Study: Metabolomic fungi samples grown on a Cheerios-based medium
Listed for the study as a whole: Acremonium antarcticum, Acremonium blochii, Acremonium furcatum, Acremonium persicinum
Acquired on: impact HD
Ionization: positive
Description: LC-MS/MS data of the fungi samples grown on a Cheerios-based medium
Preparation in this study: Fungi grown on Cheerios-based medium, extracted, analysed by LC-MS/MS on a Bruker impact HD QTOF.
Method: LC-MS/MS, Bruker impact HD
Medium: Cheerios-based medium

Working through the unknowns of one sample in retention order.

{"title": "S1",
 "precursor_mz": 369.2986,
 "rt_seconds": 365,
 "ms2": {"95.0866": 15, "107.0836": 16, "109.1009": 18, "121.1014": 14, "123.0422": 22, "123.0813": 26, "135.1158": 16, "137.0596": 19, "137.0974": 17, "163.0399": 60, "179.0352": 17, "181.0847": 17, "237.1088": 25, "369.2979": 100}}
Best ion formula, uncertain: C22H41O4+. This scan alone may not settle the call.

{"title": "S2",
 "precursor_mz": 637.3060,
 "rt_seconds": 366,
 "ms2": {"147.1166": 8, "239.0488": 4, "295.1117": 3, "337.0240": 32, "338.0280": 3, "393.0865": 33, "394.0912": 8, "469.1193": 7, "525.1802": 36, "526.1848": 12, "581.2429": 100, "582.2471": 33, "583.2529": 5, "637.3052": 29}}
Best ion formula, uncertain: C33H51O8P2+.
Fragment ions: 147.1166 C11H15+ | 393.0865 C15H23O8P2+ | 469.1193 C21H27O8P2+ loss of C12H24 | 525.1802 C25H35O8P2+ loss of C8H16 | 581.2429 C29H43O8P2+ loss of C4H8 | 637.3052 C33H51O8P2+ precursor
Ranked candidates for C33H50O8P2 [M+H]+: CC(C)(C)c1ccc(OP2(=O)OCC3(CO2)COP(=O)(Oc2ccc(C(C)(C)C)cc2C(C)(C)C)OC3)c(C(C)(C)C)c1: 0.47 | none of these: 0.53

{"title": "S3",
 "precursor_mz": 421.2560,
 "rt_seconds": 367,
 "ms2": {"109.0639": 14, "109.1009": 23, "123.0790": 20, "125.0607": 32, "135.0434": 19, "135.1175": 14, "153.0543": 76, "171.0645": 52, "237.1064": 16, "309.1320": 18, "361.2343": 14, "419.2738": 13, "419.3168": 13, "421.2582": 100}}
C22H38NaO6+; most likely C22H38O6 as [M+Na]+. No structure assigned. This scan alone may not settle the call.
Fragment ions: 109.0639 C7H9O+ | 109.1009 C8H13+ | 125.0607 C7H9O2+ | 135.0434 C8H7O2+ | 135.1175 C10H15+ | 153.0543 C8H9O3+ | 171.0645 C8H11O4+ | 309.1320 C14H22NaO6+ loss of C8H16 | 361.2343 C20H34NaO4+ loss of C2H4O2 | 421.2582 C22H38NaO6+ precursor

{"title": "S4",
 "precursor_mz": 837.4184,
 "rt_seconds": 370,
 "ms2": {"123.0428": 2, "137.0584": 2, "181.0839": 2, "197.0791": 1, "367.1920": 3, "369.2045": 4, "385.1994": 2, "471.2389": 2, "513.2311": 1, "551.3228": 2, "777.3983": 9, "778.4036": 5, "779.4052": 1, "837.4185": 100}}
Losses from the precursor: C2H4O2 to 777.3983. No confident formula. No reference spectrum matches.

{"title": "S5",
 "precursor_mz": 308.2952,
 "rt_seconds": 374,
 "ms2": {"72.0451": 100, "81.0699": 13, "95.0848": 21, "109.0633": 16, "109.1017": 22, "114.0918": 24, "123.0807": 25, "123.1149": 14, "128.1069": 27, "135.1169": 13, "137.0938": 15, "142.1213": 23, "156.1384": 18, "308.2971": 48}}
A weak lead: FA 18:2 amide of dimethylamine, C20H37NO, [M+H]+.
Fragment ions: 72.0451 C3H6NO+ | 81.0699 C6H9+ | 95.0848 C7H11+ | 109.0633 C7H9O+ loss of C13H29N | 109.1017 C8H13+ loss of C12H25NO | 114.0918 C6H12NO+ loss of C14H26 | 123.0807 C8H11O+ loss of C12H27N | 128.1069 C7H14NO+ loss of C13H24 | 135.1169 C10H15+ loss of C10H23NO | 142.1213 C8H16NO+ loss of C12H22 | 156.1384 C9H18NO+ loss of C11H20 | 308.2971 C20H38NO+ precursor

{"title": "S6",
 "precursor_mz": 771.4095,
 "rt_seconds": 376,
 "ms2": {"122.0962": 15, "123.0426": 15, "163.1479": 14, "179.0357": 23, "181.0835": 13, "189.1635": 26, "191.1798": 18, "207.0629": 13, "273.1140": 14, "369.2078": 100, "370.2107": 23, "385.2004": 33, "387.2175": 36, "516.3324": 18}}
By mass alone: 163.1479 C12H19+, 122.0962 C8H12N+. No confident formula. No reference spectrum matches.

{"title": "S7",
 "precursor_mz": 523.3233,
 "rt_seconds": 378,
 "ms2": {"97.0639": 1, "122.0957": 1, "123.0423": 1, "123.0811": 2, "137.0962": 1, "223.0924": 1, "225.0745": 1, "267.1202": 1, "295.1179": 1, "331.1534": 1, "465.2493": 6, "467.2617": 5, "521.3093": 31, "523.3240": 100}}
Losses from the precursor: C4H8 to 467.2617. By mass alone: 123.0811 C8H11O+. No confident formula. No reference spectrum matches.

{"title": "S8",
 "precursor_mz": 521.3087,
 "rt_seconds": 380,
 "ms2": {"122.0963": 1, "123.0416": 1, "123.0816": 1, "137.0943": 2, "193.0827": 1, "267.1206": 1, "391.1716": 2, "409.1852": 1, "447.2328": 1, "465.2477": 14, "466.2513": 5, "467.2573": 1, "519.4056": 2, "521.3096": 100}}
C27H46NaO8+; most likely C27H46O8 as [M+Na]+. No structure assigned.
Fragment ions: 137.0943 C7H14NaO+ | 193.0827 C9H14NaO3+ | 391.1716 C19H28NaO7+ loss of C8H18O | 409.1852 C19H30NaO8+ loss of C8H16 | 447.2328 C23H36NaO7+ loss of C4H10O | 465.2477 C23H38NaO8+ loss of C4H8 | 521.3096 C27H46NaO8+ precursor

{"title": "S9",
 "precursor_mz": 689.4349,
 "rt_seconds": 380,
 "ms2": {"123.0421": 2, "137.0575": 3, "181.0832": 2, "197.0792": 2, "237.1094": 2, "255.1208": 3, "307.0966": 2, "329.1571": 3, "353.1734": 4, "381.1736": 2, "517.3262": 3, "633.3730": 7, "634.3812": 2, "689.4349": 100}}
Losses from the precursor: C4H8 to 633.3730. No confident formula. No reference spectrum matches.

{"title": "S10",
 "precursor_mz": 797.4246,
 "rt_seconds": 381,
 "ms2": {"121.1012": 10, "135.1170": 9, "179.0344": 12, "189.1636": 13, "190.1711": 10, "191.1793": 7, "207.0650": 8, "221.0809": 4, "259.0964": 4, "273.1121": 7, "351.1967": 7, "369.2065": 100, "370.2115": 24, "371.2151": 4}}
By mass alone: 135.1170 C10H15+, 121.1012 C9H13+. No confident formula. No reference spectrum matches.

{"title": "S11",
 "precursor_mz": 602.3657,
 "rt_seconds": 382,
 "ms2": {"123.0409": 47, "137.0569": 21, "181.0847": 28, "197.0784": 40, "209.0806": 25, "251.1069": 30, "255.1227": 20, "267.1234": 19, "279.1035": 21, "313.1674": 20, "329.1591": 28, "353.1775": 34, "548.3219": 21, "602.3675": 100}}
Formula candidates: C32H53NNaO8+ (score 0.15, explains 100%). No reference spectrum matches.

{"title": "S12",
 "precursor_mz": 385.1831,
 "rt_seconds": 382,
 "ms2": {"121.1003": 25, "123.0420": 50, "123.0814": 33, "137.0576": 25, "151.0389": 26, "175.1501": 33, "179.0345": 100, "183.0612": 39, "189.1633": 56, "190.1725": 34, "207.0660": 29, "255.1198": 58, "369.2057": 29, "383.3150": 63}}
C19H29O8+; most likely C19H28O8 as [M+H]+. No structure assigned. This scan alone may not settle the call.
Fragment ions: 121.1003 C9H13+ | 123.0814 C8H11O+ | 151.0389 C8H7O3+ | 179.0345 C9H7O4+ | 189.1633 C14H21+ loss of C5H8O8 | 207.0660 C11H11O4+ loss of C8H18O4

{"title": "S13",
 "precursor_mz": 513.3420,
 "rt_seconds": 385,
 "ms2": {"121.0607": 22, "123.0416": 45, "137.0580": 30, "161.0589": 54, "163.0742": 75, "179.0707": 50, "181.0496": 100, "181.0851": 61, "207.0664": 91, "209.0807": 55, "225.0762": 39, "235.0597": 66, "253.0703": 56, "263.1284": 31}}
Best ion formula, uncertain: C28H49O8+.
Fragment ions: 161.0589 C10H9O2+ | 163.0742 C10H11O2+ | 179.0707 C10H11O3+ | 181.0496 C9H9O4+ | 181.0851 C10H13O3+ | 207.0664 C11H11O4+ | 209.0807 C11H13O4+ | 225.0762 C11H13O5+ | 235.0597 C12H11O5+ | 253.0703 C12H13O6+ | 263.1284 C15H19O4+

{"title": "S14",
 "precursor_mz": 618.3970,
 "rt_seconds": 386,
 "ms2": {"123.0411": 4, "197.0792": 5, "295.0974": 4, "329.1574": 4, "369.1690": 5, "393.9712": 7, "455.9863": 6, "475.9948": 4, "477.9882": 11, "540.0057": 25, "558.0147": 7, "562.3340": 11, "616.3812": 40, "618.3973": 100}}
Losses from the precursor: C4H8 to 562.3340. No confident formula. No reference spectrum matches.

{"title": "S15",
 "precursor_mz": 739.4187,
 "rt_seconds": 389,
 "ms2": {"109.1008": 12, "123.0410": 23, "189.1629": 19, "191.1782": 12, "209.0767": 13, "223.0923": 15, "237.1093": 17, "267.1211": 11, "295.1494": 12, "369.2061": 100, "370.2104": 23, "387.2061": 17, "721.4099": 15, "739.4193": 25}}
Losses from the precursor: H2O to 721.4099. By mass alone: 109.1008 C8H13+. No confident formula. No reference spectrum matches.

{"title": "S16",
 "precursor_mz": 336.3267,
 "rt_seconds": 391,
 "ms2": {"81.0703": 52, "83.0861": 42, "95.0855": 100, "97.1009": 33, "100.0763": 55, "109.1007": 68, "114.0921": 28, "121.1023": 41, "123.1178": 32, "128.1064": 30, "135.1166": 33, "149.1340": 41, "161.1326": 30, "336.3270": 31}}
A weak lead: FA 22:2 amide, C22H41NO, [M+H]+.
Fragment ions: 81.0703 C6H9+ | 83.0861 C6H11+ | 95.0855 C7H11+ | 97.1009 C7H13+ | 100.0763 C5H10NO+ | 109.1007 C8H13+ | 114.0921 C6H12NO+ | 123.1178 C9H15+ | 128.1064 C7H14NO+ | 135.1166 C10H15+ | 161.1326 C12H17+ loss of C10H25NO | 336.3270 C22H42NO+ precursor

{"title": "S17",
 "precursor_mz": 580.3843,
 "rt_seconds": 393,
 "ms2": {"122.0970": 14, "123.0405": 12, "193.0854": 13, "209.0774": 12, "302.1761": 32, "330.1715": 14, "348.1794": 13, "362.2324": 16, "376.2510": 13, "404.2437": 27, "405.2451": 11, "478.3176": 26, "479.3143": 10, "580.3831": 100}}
By mass alone: 122.0970 C8H12N+. No confident formula. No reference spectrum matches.

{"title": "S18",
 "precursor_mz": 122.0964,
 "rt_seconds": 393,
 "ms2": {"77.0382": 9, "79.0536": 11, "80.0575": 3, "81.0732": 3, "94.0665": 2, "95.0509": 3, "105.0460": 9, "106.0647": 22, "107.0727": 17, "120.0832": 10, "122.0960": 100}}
C8H12N+; most likely C8H11N as [M+H]+. No structure assigned.
Fragment ions: 77.0382 C6H5+ loss of C2H7N | 79.0536 C6H7+ loss of C2H5N | 106.0647 C7H8N+ loss of CH4 | 122.0960 C8H12N+ precursor
Ranked candidates for C8H11N [M+H]+: 2,4,6-Trimethylpyridine, Cc1cc(C)nc(C)c1: 0.21 | 3,5-Xylidine, Cc1cc(C)cc(N)c1: 0.04 | 2,3-Xylidine, Cc1cccc(N)c1C: 0.03 | 2,4-Dimethylaniline, Cc1ccc(N)c(C)c1: 0.03 | none of these: 0.69

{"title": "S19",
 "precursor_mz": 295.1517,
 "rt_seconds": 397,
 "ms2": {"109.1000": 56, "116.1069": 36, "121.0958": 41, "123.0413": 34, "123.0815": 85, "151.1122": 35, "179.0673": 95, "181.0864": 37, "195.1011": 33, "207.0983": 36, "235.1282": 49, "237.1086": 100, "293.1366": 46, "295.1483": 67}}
By mass alone: 151.1122 C10H15O+, 121.0958 C4H13N2O2+. No confident formula. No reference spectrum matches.

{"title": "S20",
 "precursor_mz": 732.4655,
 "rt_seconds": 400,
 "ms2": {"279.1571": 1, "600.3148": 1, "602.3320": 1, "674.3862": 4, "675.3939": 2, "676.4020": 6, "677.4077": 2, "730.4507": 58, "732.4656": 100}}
Losses from the precursor: C4H8 to 676.4020. Formula candidates: C41H66NO10+ (score 0.08, explains 95%); C39H67NNaO10+ (score 0.08, explains 95%). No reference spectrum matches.

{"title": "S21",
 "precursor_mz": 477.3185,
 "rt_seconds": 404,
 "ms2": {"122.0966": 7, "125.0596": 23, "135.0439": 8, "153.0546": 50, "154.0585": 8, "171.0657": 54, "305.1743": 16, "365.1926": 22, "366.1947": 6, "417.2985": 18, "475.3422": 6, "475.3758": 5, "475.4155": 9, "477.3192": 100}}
C26H46NaO6+; most likely C26H46O6 as [M+Na]+. No structure assigned.
Fragment ions: 125.0596 C7H9O2+ | 135.0439 C8H7O2+ | 153.0546 C8H9O3+ | 171.0657 C8H11O4+ | 365.1926 C18H30NaO6+ loss of C8H16 | 477.3192 C26H46NaO6+ precursor
Ranked candidates for C26H46O6 [M+Na]+: CCCCC(CC)COC(=O)C1CCC(OC(C)=O)CC1C(=O)OCC(CC)CCCC (in silico): 0.06 | CCCCC(CC)COC(=O)C1CC(OC(C)=O)CC(C(=O)OCC(CC)CCCC)C1 (in silico): 0.04 | none of these: 0.90

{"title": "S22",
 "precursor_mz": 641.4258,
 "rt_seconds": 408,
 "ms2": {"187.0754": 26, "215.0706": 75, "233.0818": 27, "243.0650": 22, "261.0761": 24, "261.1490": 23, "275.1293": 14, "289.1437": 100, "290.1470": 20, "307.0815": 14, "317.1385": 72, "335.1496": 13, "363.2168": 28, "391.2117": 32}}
Best ion formula, uncertain: C35H61O10+. Another ion of the same compound would help confirm this.
Fragment ions: 187.0754 C12H11O2+ | 215.0706 C13H11O3+ | 233.0818 C13H13O4+ | 243.0650 C14H11O4+ | 261.0761 C14H13O5+ | 261.1490 C16H21O3+ | 275.1293 C16H19O4+ | 289.1437 C17H21O4+ | 307.0815 C15H15O7+ | 317.1385 C18H21O5+ | 335.1496 C18H23O6+ | 363.2168 C21H31O5+

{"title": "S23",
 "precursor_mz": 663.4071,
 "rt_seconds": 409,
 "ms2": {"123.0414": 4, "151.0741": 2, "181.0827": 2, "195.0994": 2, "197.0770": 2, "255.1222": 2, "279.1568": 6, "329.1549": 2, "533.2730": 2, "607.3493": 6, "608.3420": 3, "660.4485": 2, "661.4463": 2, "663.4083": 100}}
C35H60NaO10+; most likely C35H60O10 as [M+Na]+. No structure assigned. This scan alone may not settle the call.
Fragment ions: 151.0741 C9H11O2+ | 181.0827 C8H14NaO3+ | 195.0994 C9H16NaO3+ | 197.0770 C8H14NaO4+ | 255.1222 C13H19O5+ | 533.2730 C27H42NaO9+ loss of C8H18O | 663.4083 C35H60NaO10+ precursor

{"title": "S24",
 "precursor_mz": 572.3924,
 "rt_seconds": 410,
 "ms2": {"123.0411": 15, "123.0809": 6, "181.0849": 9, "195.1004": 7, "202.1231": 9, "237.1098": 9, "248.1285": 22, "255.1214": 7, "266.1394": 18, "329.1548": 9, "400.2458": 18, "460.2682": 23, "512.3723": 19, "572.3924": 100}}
Losses from the precursor: C2H4O2 to 512.3723. By mass alone: 123.0809 C8H11O+. No confident formula. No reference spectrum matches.

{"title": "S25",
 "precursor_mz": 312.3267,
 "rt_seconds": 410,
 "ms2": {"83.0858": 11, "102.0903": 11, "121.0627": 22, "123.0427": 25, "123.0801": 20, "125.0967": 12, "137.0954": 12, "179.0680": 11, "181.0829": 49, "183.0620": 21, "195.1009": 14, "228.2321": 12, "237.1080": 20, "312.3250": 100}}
Best ion formula, uncertain: C20H42NO+. The call may need more than this one scan.

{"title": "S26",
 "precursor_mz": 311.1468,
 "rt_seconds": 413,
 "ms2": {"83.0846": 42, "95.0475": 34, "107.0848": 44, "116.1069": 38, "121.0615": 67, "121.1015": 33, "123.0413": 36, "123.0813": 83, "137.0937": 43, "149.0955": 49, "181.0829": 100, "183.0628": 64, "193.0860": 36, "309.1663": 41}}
C14H24NaO6+; most likely C14H24O6 as [M+Na]+. No structure assigned. This scan alone may not settle the call.
Fragment ions: 83.0846 C6H11+ | 95.0475 C4H8NaO+ | 107.0848 C8H11+ | 121.0615 C6H10NaO+ loss of C8H14O5 | 121.1015 C9H13+ loss of C5H11NaO6 | 123.0813 C8H11O+ loss of C6H13NaO5 | 137.0937 C7H14NaO+ loss of C7H10O5 | 149.0955 C10H13O+ loss of C4H11NaO5 | 181.0829 C8H14NaO3+ loss of C6H10O3 | 183.0628 C7H12NaO4+ loss of C7H12O2 | 193.0860 C11H13O3+ loss of C3H11NaO3

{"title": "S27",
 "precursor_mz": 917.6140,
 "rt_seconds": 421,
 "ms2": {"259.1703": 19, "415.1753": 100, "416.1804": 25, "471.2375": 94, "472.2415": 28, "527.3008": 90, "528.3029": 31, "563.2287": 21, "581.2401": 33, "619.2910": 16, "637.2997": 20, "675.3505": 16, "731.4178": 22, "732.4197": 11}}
Tentatively CC(C)(C)c1cc(CCC(=O)OCC(CO)(COC(=O)CCc2cc(C(C)(C)C)c(O)c(C(C)(C)C)c2)COC(=O)CCc2cc(C(C)(C)C)c(O)c(C(C)(C)C)c2)cc(C(C)(C)C)c1O (C56H84O10, [M+H]+). This scan alone may not settle the call.
Fragment ions: 259.1703 C17H23O2+ | 415.1753 C23H27O7+ | 471.2375 C27H35O7+ | 527.3008 C31H43O7+ | 563.2287 C32H35O9+ | 581.2401 C32H37O10+ | 619.2910 C36H43O9+ | 637.2997 C36H45O10+ | 675.3505 C40H51O9+ | 731.4178 C44H59O9+ loss of C12H26O
Ranked candidates for C56H84O10 [M+H]+: CC(C)(C)c1cc(CCC(=O)OCC(CO)(COC(=O)CCc2cc(C(C)(C)C)c(O)c(C(C)(C)C)c2)COC(=O)CCc2cc(C(C)(C)C)c(O)c(C(C)(C)C)c2)cc(C(C)(C)C)c1O: 0.60 | none of these: 0.40

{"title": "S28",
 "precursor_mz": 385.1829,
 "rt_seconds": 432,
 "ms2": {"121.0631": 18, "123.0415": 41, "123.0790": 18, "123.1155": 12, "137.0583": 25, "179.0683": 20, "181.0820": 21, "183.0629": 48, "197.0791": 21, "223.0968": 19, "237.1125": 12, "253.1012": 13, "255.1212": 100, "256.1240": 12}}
Best ion formula, uncertain: C19H29O8+. Another ion of the same compound would help confirm this.
Fragment ions: 123.0790 C8H11O+ | 123.1155 C9H15+ | 137.0583 C8H9O2+ | 197.0791 C10H13O4+ loss of C9H16O4 | 223.0968 C12H15O4+ loss of C7H14O4 | 237.1125 C13H17O4+ loss of C6H12O4 | 255.1212 C13H19O5+ loss of C6H10O3

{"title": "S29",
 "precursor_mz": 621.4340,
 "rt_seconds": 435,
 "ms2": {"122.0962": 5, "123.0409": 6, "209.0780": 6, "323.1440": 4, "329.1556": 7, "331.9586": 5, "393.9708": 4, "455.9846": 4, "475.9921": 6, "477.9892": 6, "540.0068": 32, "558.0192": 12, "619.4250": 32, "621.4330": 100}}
By mass alone: 122.0962 C8H12N+. No confident formula. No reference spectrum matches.
